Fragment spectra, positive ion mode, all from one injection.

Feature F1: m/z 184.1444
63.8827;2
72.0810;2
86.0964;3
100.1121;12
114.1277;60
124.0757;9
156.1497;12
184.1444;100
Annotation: C9H18N3O+; most likely C9H17N3O as [M+H]+. No structure assigned. Retention 2.4 min.
Peaks: m/z 86.0964 C5H12N+ (C4H6N2O lost); m/z 100.1121 C6H14N+ (C3H4N2O lost); m/z 114.1277 C7H16N+ (C2H2N2O lost); m/z 124.0757 C7H10NO+ (C2H8N2 lost); m/z 156.1497 C8H18N3+ (CO lost); m/z 184.1444 C9H18N3O+ precursor
Candidates for C9H17N3O [M+H]+, with the chance of each: CCCCCC1C(=O)N=C(N)N1C (in silico) (0.16); not listed (0.84)

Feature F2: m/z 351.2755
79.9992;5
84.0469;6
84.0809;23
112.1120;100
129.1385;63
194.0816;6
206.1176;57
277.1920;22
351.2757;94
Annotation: C19H35N4O2+; most likely C19H34N4O2 as [M+H]+. No structure assigned. Likely class: Phenols. Retention 2.5 min.
Peaks: m/z 84.0809 C5H10N+; m/z 112.1120 C7H14N+; m/z 129.1385 C7H17N2+; m/z 206.1176 C12H16NO2+ (C7H19N3 lost); m/z 277.1920 C16H25N2O2+ (C3H10N2 lost); m/z 351.2757 C19H35N4O2+ precursor
Candidates for C19H34N4O2 [M+H]+, with the chance of each: NCCCNCCCCNCCCNC(=O)CCc1ccc(O)cc1 (0.45); NCCCNCCCCNCCCNC(=O)CCc1ccccc1O (0.06); NCCCNCCCCNCCCNC(=O)CCc1cccc(O)c1 (0.05); not listed (0.44)

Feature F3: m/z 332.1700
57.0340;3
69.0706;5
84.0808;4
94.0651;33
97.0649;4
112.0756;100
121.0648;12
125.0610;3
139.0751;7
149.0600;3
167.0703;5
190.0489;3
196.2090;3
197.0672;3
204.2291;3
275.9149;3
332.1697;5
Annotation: Tentative composition C15H26NO7+. Retention 2.5 min.
Peaks: m/z 69.0706 C5H9+; m/z 94.0651 C6H8N+; m/z 112.0756 C6H10NO+; m/z 121.0648 C8H9O+; m/z 139.0751 C8H11O2+ (C7H15NO5 lost); m/z 167.0703 C9H11O3+ (C6H15NO4 lost); m/z 332.1697 C15H26NO7+ precursor

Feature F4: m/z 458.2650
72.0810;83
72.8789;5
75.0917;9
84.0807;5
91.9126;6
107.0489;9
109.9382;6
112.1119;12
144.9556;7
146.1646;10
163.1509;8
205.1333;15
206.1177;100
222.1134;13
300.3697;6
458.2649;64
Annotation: C25H36N3O5+; most likely C25H35N3O5 as [M+H]+. No structure assigned. A better scan would help confirm this. Retention 2.6 min.
Peaks: m/z 72.0810 C4H10N+; m/z 75.0917 C3H11N2+; m/z 84.0807 C5H10N+; m/z 107.0489 C7H7O+; m/z 112.1119 C7H14N+; m/z 146.1646 C7H20N3+; m/z 205.1333 C12H17N2O+; m/z 206.1177 C12H16NO2+; m/z 222.1134 C12H16NO3+; m/z 458.2649 C25H36N3O5+ precursor
Candidates for C25H35N3O5 [M+H]+, with the chance of each: NCCCCN(CCCNC(=O)CCc1ccc(O)cc1)C(=O)CCc1ccc(O)c(O)c1 (in silico) (0.09); NCCCCN(CCCNC(=O)CCc1ccc(O)c(O)c1)C(=O)CCc1ccc(O)cc1 (in silico) (0.05); not listed (0.86)

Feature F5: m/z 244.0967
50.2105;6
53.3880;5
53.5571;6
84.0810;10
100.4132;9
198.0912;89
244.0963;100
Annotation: Ion formula C14H14NO3+; adduct and structure open. Retention 2.6 min.
Peaks: m/z 198.0912 C13H12NO+ (CH2O2 lost); m/z 244.0963 C14H14NO3+ precursor

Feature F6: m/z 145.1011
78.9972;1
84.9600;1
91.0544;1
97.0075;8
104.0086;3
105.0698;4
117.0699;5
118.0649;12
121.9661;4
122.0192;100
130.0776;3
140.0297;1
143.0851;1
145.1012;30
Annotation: Ion formula C11H13+; adduct and structure open. A better scan would help confirm this. Some main peaks are unassigned, so the spectrum may be mixed. Retention 3.0 min.

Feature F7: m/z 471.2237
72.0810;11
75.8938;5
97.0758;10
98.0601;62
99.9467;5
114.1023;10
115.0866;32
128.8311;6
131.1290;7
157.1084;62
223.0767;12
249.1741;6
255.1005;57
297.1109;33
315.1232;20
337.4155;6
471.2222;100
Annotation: By mass alone: 157.1084 C6H13N4O+, 131.1290 C5H15N4+, 115.0866 C5H11N2O+, 114.1023 C5H12N3+, 98.0601 C5H8NO+, 97.0758 C5H9N2+, 72.0810 C4H10N+. Candidate ion formulas, none certain: C24H31N4O6+ (score 0.15, explains 77%). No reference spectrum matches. Retention 3.0 min.

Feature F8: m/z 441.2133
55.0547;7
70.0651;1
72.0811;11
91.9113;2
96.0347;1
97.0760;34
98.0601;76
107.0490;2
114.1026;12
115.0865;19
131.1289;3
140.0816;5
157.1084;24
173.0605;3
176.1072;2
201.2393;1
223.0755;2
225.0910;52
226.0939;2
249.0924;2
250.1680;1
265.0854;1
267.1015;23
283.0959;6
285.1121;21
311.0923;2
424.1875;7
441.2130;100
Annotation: C23H29N4O5+; most likely C23H28N4O5 as [M+H]+. No structure assigned. Retention 3.0 min.
Peaks: m/z 55.0547 C4H7+; m/z 72.0811 C4H10N+; m/z 97.0760 C5H9N2+; m/z 98.0601 C5H8NO+; m/z 114.1026 C5H12N3+; m/z 115.0865 C5H11N2O+; m/z 140.0816 C6H10N3O+; m/z 157.1084 C6H13N4O+; m/z 225.0910 C15H13O2+; m/z 267.1015 C17H15O3+ (C6H14N4O2 lost); m/z 283.0959 C17H15O4+ (C6H14N4O lost); m/z 285.1121 C17H17O4+ (C6H12N4O lost); m/z 424.1875 C23H26N3O5+ (NH3 lost); m/z 441.2130 C23H29N4O5+ precursor
Candidates for C23H28N4O5 [M+H]+, with the chance of each: N=C(N)NCCCCNC(=O)C1c2cc(CCC(=O)O)ccc2OC1c1ccc(O)cc1 (in silico) (0.13); N=C(N)NCCCCNC(=O)C1C(c2ccc(O)cc2)C(C(=O)O)C1c1ccc(O)cc1 (in silico) (0.03); not listed (0.84)

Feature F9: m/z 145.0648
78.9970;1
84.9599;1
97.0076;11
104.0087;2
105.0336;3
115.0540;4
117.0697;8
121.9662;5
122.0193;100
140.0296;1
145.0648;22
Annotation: Ion formula C10H9O+; adduct and structure open. A better scan would help confirm this. Some main peaks are unassigned, so the spectrum may be mixed. Retention 3.3 min.

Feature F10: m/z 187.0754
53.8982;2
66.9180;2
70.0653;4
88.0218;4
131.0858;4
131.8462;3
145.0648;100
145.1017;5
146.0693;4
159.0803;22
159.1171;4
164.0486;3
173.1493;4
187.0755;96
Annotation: Tentative composition C12H11O2+. Retention 3.3 min.
Peaks: m/z 145.0648 C10H9O+ (C2H2O lost); m/z 159.0803 C11H11O+ (CO lost); m/z 187.0755 C12H11O2+ precursor

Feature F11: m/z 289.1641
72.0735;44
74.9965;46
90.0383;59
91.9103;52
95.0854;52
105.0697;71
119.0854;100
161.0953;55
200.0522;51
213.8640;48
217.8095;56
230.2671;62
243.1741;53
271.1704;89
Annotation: Ion formula C14H25O6+; adduct and structure open. This ion alone may not settle the call. Retention 3.3 min.

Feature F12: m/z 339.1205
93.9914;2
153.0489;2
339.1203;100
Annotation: Ion formula C18H20NaO5+; adduct and structure open. This ion alone may not settle the call. Retention 3.3 min.

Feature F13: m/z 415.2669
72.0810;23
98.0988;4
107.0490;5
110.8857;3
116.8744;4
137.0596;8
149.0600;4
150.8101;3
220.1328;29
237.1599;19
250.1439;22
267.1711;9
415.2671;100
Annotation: By mass alone: 107.0490 C7H7O+, 72.0810 C4H10N+. No confident formula. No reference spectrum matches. Retention 3.3 min.

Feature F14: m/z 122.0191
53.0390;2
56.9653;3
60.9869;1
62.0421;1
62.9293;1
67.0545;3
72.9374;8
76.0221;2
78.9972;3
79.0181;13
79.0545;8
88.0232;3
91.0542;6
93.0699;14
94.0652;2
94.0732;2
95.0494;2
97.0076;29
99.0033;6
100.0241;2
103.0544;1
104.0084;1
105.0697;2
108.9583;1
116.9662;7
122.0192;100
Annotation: No confident formula. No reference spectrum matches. Retention 3.3 min.

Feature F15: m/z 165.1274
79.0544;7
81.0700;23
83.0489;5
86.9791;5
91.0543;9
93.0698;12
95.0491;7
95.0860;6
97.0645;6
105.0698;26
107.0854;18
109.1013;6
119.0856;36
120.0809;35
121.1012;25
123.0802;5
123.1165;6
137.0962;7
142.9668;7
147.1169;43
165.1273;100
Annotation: Mass differences fit H2O to 147.1169, C2H4 to 137.0962, C2H2O to 123.1165, C2H6O to 119.0856. By mass alone: 147.1169 C11H15+, 137.0962 C9H13O+, 123.1165 C9H15+, 121.1012 C9H13+, 120.0809 C8H10N+, 119.0856 C9H11+, 109.1013 C8H13+, 107.0854 C8H11+, 105.0698 C8H9+, 95.0860 C7H11+, 95.0491 C6H7O+, 93.0698 C7H9+, 91.0543 C7H7+, 81.0700 C6H9+, 79.0544 C6H7+. Possible markers: 120.0809 (phenylalanine immonium), 91.0543 (benzyl or tropylium). No confident formula. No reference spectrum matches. Retention 3.4 min.

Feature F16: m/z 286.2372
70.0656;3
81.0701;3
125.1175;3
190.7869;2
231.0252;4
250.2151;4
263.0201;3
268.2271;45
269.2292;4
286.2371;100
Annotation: Tentative composition C16H32NO3+. A better scan would help confirm this. Retention 3.4 min.
Peaks: m/z 70.0656 C4H8N+; m/z 81.0701 C6H9+; m/z 268.2271 C16H30NO2+ (H2O lost); m/z 286.2371 C16H32NO3+ precursor

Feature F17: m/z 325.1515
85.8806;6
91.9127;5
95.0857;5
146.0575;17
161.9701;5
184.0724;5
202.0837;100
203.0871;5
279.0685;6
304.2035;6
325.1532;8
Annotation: C17H22N2NaO3+; most likely C17H22N2O3 as [M+Na]+. No structure assigned. Retention 3.6 min.
Peaks: m/z 95.0857 C7H11+; m/z 146.0575 C7H9NNaO+ (C10H13NO2 lost); m/z 184.0724 C10H11NNaO+ (C7H11NO2 lost); m/z 202.0837 C10H13NNaO2+ (C7H9NO lost); m/z 325.1532 C17H22N2NaO3+ precursor

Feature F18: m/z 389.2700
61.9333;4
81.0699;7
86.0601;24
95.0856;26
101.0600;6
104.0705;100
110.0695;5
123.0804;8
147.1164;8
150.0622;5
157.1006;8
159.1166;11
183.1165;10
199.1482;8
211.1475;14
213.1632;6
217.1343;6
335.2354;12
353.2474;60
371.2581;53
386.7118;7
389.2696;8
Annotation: Tentative composition C24H37O4+. A better scan would help confirm this. Retention 3.6 min.
Peaks: m/z 81.0699 C6H9+; m/z 95.0856 C7H11+; m/z 101.0600 C5H9O2+; m/z 123.0804 C8H11O+; m/z 147.1164 C11H15+; m/z 157.1006 C12H13+; m/z 159.1166 C12H15+; m/z 183.1165 C14H15+; m/z 199.1482 C15H19+ (C9H18O4 lost); m/z 211.1475 C16H19+ (C8H18O4 lost); m/z 213.1632 C16H21+ (C8H16O4 lost); m/z 335.2354 C24H31O+ (3 H2O lost); m/z 353.2474 C24H33O2+ (2 H2O lost); m/z 371.2581 C24H35O3+ (H2O lost); m/z 389.2696 C24H37O4+ precursor

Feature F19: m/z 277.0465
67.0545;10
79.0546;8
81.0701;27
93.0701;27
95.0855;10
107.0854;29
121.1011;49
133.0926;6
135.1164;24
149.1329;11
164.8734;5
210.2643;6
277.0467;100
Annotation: Candidate ion formulas, none certain: C10H14O7P+ (score 0.70, explains 68%). If right, neutral C10H13O7P, [M+H]+. Under C10H14O7P+: fragment formulas: 121.1011 C9H13+, 107.0854 C8H11+, 95.0855 C7H11+, 93.0701 C7H9+, 81.0701 C6H9+, 79.0546 C6H7+, 67.0545 C5H7+. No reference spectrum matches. Retention 3.7 min.

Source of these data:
Organism or sample type: Mus musculus
Acquired on: Q Exactive
Method: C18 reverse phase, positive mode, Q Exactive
Social defeat: SD
Setting: normal light:dark cycle
Latitude and longitude as deposited: 40.10 N, 107.25 W
Strain: C57BL/6N
Treatment: vehicle (borate-buffered saline)
Material: feces
Time: day -1
Data set: ONR Primary - Stool
MassIVE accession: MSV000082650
